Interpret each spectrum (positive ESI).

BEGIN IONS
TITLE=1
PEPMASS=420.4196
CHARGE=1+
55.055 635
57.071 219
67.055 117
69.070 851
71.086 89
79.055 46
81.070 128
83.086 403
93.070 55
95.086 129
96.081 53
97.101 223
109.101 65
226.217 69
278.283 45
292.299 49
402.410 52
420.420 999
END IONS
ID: Tentative composition C28H54NO+. Estimated probability 0.59. Retention 6.7 min.
Peak formulas, by exact mass: 420.420: precursor; 402.410: C28H52N+ (H2O lost); 292.299: C20H38N+ (C8H16O lost); 278.283: C19H36N+ (C9H18O lost); 226.217: C14H28NO+ (C14H26 lost); 109.101: C8H13+; 97.101: C7H13+; 96.081: C6H10N+; 95.086: C7H11+; 93.070: C7H9+; 83.086: C6H11+; 81.070: C6H9+; 79.055: C6H7+; 71.086: C5H11+; 69.070: C5H9+; 67.055: C5H7+; 57.071: C4H9+; 55.055: C4H7+

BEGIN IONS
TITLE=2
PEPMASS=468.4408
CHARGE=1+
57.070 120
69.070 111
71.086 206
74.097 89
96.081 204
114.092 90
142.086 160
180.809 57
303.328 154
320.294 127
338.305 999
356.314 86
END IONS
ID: Tentative composition C29H58NO3+. Estimated probability 0.84. Retention 6.7 min.
Peak formulas, by exact mass: 338.305: C21H40NO2+ (C8H18O lost); 142.086: C7H12NO2+; 114.092: C6H12NO+; 96.081: C6H10N+; 74.097: C4H12N+; 71.086: C5H11+; 69.070: C5H9+; 57.070: C4H9+

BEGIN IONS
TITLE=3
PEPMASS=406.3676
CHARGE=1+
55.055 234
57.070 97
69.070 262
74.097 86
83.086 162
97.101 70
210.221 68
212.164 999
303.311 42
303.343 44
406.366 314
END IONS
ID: Tentative composition C26H48NO2+. Estimated probability 0.84. Retention 6.8 min.
Peak formulas, by exact mass: 406.366: precursor; 212.164: C12H22NO2+ (C14H26 lost); 210.221: C14H28N+ (C12H20O2 lost); 97.101: C7H13+; 83.086: C6H11+; 74.097: C4H12N+; 69.070: C5H9+; 57.070: C4H9+; 55.055: C4H7+

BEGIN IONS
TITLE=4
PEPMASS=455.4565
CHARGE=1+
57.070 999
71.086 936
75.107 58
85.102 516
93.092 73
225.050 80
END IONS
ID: Tentative composition C28H59N2O2+. Estimated probability 0.74. Retention 6.9 min.
Peak formulas, by exact mass: 85.102: C6H13+; 71.086: C5H11+; 57.070: C4H9+

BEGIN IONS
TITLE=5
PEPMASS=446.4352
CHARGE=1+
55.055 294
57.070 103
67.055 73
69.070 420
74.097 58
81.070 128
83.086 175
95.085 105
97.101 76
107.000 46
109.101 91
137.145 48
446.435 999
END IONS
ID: Ion C30H56NO+, likely [M+H]+ of C30H55NO; structure open. Estimated probability 0.71. Retention 7.0 min.
Peak formulas, by exact mass: 446.435: precursor; 109.101: C8H13+; 97.101: C7H13+; 95.085: C7H11+; 83.086: C6H11+; 81.070: C6H9+; 74.097: C4H12N+; 69.070: C5H9+; 67.055: C5H7+; 57.070: C4H9+; 55.055: C4H7+

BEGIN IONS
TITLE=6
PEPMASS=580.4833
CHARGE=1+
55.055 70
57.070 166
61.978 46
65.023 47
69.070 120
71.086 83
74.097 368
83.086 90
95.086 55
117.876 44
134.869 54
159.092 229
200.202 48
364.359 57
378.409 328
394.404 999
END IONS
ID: Candidate ion formulas, none certain: C37H62N3O2+ (score 0.67, explains 61%). If C37H62N3O2+: fragments: 394.404 C26H52NO+, 378.409 C26H52N+, 159.092 C10H11N2+, 95.086 C7H11+, 83.086 C6H11+, 74.097 C4H12N+, 71.086 C5H11+, 69.070 C5H9+, 57.070 C4H9+, 55.055 C4H7+. Retention 7.0 min.

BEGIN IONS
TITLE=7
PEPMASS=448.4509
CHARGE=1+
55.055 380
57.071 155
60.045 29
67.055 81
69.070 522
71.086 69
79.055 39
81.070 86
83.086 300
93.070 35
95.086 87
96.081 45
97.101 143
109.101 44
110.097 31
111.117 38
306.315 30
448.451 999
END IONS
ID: Tentative composition C30H58NO+. Estimated probability 0.68. Retention 7.2 min.
Peak formulas, by exact mass: 448.451: precursor; 306.315: C21H40N+ (C9H18O lost); 111.117: C8H15+; 110.097: C7H12N+; 109.101: C8H13+; 97.101: C7H13+; 96.081: C6H10N+; 95.086: C7H11+; 93.070: C7H9+; 83.086: C6H11+; 81.070: C6H9+; 79.055: C6H7+; 71.086: C5H11+; 69.070: C5H9+; 67.055: C5H7+; 60.045: C2H6NO+; 57.071: C4H9+; 55.055: C4H7+

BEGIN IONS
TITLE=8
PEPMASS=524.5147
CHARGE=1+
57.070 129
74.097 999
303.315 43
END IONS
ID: Candidate ion formulas, none certain: C32H66N3O2+ (score 0.14, explains 56%). Low-mass fragments fit 74.097 C4H12N+. Retention 7.2 min.

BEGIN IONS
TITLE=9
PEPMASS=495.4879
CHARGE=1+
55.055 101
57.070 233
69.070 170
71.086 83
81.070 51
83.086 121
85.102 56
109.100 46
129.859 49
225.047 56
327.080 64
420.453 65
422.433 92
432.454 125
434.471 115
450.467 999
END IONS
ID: Tentative composition C31H63N2O2+. Estimated probability 0.61. Retention 7.3 min.
Peak formulas, by exact mass: 450.467: C30H60NO+ (CH3NO lost); 109.100: C8H13+; 85.102: C6H13+; 83.086: C6H11+; 81.070: C6H9+; 71.086: C5H11+; 69.070: C5H9+; 57.070: C4H9+; 55.055: C4H7+

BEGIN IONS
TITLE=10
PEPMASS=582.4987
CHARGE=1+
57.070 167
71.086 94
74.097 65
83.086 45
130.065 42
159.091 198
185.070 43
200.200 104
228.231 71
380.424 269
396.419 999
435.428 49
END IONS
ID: Low-mass fragments fit 159.091 C10H11N2+, 74.097 C4H12N+, 71.086 C5H11+. Retention 7.4 min.

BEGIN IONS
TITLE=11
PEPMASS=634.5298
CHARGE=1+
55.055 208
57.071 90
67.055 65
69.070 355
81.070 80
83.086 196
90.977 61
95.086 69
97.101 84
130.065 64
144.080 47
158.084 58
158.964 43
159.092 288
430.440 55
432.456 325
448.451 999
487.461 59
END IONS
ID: Low-mass fragments fit 159.092 C10H11N2+, 130.065 C9H8N+, 97.101 C7H13+, 95.086 C7H11+, 83.086 C6H11+, 81.070 C6H9+. Retention 7.5 min.

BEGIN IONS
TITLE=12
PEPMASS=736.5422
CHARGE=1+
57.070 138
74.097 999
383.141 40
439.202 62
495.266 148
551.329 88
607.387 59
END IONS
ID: Candidate ion formulas, none certain: C46H75NO4P+ (score 0.24, explains 58%). Low-mass fragments fit 74.097 C4H12N+. Retention 7.6 min.

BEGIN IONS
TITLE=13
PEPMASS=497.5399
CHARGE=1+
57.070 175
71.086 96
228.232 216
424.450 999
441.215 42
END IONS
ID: Tentative composition C32H69N2O+. Estimated probability 0.54. Retention 7.7 min.
Peak formulas, by exact mass: 424.450: C28H58NO+ (C4H11N lost); 228.232: C14H30NO+; 71.086: C5H11+; 57.070: C4H9+

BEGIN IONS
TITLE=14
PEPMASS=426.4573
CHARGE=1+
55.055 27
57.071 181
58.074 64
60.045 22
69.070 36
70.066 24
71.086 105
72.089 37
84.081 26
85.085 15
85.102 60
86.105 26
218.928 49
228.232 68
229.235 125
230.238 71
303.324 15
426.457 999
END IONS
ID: Low-mass fragments fit 84.081 C5H10N+, 71.086 C5H11+, 70.066 C4H8N+, 69.070 C5H9+, 60.045 C2H6NO+. Retention 7.7 min.

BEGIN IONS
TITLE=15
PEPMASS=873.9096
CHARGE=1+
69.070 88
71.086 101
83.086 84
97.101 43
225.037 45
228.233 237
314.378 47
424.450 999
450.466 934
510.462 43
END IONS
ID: Low-mass fragments fit 83.086 C6H11+, 71.086 C5H11+. Retention 7.7 min.

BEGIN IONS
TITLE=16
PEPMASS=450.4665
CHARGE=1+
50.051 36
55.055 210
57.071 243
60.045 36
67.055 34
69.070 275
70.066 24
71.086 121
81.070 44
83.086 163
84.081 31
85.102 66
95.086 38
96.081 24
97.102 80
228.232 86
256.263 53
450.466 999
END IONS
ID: Tentative composition C30H60NO+. Estimated probability 0.81. Retention 7.8 min.
Peak formulas, by exact mass: 450.466: precursor; 256.263: C16H34NO+ (C14H26 lost); 228.232: C14H30NO+; 97.102: C7H13+; 96.081: C6H10N+; 95.086: C7H11+; 85.102: C6H13+; 84.081: C5H10N+; 83.086: C6H11+; 81.070: C6H9+; 71.086: C5H11+; 70.066: C4H8N+; 69.070: C5H9+; 67.055: C5H7+; 60.045: C2H6NO+; 57.071: C4H9+; 55.055: C4H7+

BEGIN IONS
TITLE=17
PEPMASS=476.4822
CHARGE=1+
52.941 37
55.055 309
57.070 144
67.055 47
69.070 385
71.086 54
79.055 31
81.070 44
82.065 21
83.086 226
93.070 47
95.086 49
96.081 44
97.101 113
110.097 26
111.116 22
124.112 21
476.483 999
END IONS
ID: Low-mass fragments fit 124.112 C8H14N+, 110.097 C7H12N+, 97.101 C7H13+, 96.081 C6H10N+, 95.086 C7H11+, 93.070 C7H9+, 83.086 C6H11+, 82.065 C5H8N+, 81.070 C6H9+, 71.086 C5H11+. Retention 7.8 min.

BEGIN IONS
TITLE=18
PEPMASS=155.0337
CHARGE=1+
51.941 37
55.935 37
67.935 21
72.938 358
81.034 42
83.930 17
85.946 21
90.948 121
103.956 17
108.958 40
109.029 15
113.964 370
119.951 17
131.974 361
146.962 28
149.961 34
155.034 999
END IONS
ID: Ion C7H7O4+, likely [M+H]+ of C7H6O4; structure open. Much of the strong signal is not assigned to this ion. Retention 8.3 min.

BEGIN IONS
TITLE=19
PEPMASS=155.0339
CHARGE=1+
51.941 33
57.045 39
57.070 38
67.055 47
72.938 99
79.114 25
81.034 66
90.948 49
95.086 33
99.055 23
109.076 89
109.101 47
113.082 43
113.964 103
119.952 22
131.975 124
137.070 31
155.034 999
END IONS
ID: Tentative composition C7H7O4+. A better scan would help confirm this. Retention 9.9 min.

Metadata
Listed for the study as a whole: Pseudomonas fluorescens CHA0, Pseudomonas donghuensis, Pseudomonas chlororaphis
MS platform: Q Exactive HF
Preparation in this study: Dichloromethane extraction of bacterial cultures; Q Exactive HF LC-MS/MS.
Sample metadata: extract: dichloromethane
Study: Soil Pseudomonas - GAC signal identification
Tags: pseudomonas, two component system, biocontrol, antifungal
MassIVE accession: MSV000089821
